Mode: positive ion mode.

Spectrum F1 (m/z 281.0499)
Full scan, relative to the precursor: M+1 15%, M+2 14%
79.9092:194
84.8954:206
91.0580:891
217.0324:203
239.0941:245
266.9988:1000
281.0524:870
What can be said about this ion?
Reads as siloxane background ion. Elutes at 2.2 min.

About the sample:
Species: Homo sapiens
Instrument: Thermo Scientific Q Exactive Orbitrap
Study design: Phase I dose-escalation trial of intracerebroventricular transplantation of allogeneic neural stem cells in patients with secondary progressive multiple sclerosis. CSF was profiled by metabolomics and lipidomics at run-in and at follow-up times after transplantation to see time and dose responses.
Run details: clinical group: secondary progressive multiple sclerosis; method: lipidomics positive mode; treatment: intracerebroventricular transplantation of allogeneic neural stem cells; material: cerebrospinal fluid; time: run-in start (before transplantation)
Title: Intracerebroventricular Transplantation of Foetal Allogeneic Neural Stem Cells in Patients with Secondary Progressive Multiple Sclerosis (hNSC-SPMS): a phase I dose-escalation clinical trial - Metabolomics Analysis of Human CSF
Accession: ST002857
